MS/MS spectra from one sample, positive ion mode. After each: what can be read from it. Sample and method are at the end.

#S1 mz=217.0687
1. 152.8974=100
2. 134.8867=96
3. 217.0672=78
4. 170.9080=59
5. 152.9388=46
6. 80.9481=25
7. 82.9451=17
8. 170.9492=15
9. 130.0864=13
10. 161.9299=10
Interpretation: Reads as inorganic or metal-containing ion. This scan alone may not settle the call. Retention 43 s.

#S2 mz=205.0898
1. 111.0442=100 [C6H7O2+ (loss of C3H10OS)]
2. 115.0391=95 [C5H7O3+ (loss of C4H10S)]
3. 205.0907=60 [C9H17O3S+ (precursor)]
4. 143.0705=53 [C7H11O3+ (loss of C2H6S)]
5. 83.0494=46 [C5H7O+]
6. 113.0598=32 [C6H9O2+ (loss of C3H8OS)]
7. 87.0442=25 [C4H7O2+]
8. 115.0756=20 [C6H11O2+ (loss of C3H6OS)]
9. 75.0444=11 [C3H7O2+]
10. 128.9508=7
Interpretation: Best ion formula, uncertain: C9H17O3S+. Retention 43 s.
Possible structures for C9H17O3S [M]+ (probability): COC(=O)CCC(=O)CC[S+](C)C (in silico), p=0.14 | something else, p=0.86

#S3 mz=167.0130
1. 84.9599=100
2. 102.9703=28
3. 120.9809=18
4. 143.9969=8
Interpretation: Reads as inorganic or metal-containing ion. Retention 49 s.

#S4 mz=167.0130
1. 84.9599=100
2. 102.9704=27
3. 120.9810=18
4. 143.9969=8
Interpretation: Reads as inorganic or metal-containing ion. Retention 55 s.

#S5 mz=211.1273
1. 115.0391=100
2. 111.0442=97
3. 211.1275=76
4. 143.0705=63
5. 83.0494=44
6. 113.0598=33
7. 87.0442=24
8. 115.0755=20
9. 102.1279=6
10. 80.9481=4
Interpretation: No annotation. Retention 42 s.

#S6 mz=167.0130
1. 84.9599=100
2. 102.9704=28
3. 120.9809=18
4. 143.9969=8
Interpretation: Reads as inorganic or metal-containing ion. Retention 44 s.

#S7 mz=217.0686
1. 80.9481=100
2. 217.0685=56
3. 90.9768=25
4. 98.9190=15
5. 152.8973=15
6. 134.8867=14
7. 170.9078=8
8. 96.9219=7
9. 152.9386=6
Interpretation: Reads as inorganic or metal-containing ion. Retention 37 s.

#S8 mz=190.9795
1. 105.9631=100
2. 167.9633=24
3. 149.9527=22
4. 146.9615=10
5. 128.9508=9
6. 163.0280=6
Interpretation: Reads as inorganic or metal-containing ion. Retention 49 s.

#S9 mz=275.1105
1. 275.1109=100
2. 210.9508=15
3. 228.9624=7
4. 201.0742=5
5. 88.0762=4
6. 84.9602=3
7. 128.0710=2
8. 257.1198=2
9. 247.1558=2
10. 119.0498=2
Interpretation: By mass alone: 128.0710 C6H10NO2+, 88.0762 C4H10NO+. Retention 58 s.

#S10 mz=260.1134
1. 88.0759=100 [C4H10NO+]
2. 242.1028=40 [C11H16NO5+ (loss of H2O)]
3. 260.1106=30 [C11H18NO6+ (precursor)]
4. 153.0184=16
5. 84.0446=12 [C4H6NO+]
6. 125.0234=9 [C6H5O3+]
7. 169.0499=8 [C8H9O4+ (loss of C3H9NO2)]
8. 172.9423=7
9. 84.0810=7 [C5H10N+]
10. 190.9530=7
Interpretation: C11H18NO6+; most likely C11H17NO6 as [M+H]+. No structure assigned. This scan alone may not settle the call. Retention 54 s.

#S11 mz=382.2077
1. 382.2077=100 [C16H32NO9+ (precursor)]
2. 188.1284=50 [C9H18NO3+]
3. 174.1125=16 [C8H16NO3+]
4. 112.0760=12 [C6H10NO+]
5. 118.0865=9 [C5H12NO2+]
6. 88.0759=9 [C4H10NO+]
7. 101.0600=9 [C5H9O2+]
8. 156.1021=8 [C8H14NO2+]
9. 99.0442=7 [C5H7O2+]
10. 124.0758=7 [C7H10NO+]
Interpretation: Best ion formula, uncertain: C16H32NO9+. Retention 54 s.

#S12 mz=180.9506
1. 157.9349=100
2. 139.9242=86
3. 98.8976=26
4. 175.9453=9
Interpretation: Reads as inorganic or metal-containing ion. Retention 38 s.

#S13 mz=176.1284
1. 134.0813=100 [C5H12NO3+ (loss of C3H6)]
2. 176.1285=98 [C8H18NO3+ (precursor)]
3. 125.0027=70
4. 116.0707=61 [C5H10NO2+ (loss of C3H8O)]
5. 102.0551=41 [C4H8NO2+ (loss of C4H10O)]
6. 98.0602=38 [C5H8NO+ (loss of C3H10O2)]
7. 130.0865=30 [C6H12NO2+ (loss of C2H6O)]
8. 84.0446=21 [C4H6NO+ (loss of C4H12O2)]
9. 106.9921=19
10. 97.0078=19
Interpretation: C8H18NO3+; most likely C8H17NO3 as [M+H]+. No structure assigned. Retention 53 s.

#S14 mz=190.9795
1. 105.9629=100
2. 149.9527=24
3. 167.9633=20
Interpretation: Reads as inorganic or metal-containing ion. Retention 34 s.

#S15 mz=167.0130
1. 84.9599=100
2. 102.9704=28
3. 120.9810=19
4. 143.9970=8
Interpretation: Reads as inorganic or metal-containing ion. Retention 38 s.

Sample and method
Source given for the study: environmental samples
Instrument: Q Exactive
Preparation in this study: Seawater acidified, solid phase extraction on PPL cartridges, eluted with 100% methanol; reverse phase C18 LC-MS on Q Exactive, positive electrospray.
Setting: Station M
Extract: solid phase extraction (PPL), methanol
Material: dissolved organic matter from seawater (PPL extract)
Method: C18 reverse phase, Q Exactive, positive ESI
Study: Lab ETNP 2017 and 2018
